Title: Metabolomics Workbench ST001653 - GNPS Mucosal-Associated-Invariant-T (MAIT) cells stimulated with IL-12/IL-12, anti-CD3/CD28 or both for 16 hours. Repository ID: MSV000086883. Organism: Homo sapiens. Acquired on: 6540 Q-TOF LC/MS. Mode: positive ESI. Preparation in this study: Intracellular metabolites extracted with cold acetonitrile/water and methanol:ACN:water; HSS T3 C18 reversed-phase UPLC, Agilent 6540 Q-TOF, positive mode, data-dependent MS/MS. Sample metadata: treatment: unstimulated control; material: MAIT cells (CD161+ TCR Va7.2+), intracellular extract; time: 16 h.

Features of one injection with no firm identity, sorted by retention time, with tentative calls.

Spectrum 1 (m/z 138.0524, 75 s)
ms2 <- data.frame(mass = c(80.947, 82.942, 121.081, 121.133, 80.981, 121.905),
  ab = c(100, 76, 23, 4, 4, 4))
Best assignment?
Ion formula C5H9NNaO2+; adduct and structure open. This ion alone may not settle the call. Some main peaks are unassigned, so the spectrum may be mixed.

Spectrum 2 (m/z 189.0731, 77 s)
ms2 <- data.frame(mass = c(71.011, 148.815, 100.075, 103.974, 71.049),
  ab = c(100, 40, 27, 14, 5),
  ann = c("CH4NaO2+", NA, NA, NA, "C4H7O+"))
Annotation?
Tentative composition C6H14NaO5+.
Ranked candidates for C6H14O5 [M+Na]+: Fucitol, CC(O)C(O)C(O)C(O)CO, p=35%; not listed, p=65%

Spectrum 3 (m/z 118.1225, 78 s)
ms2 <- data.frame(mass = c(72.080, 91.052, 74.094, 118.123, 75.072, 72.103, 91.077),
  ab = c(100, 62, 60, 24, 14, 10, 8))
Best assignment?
[M+H]+ of C6H15NO; best candidate, uncertain: N,N-Diethylethanolamine, CCN(CC)CCO. Some main peaks are unassigned, so the spectrum may be mixed.
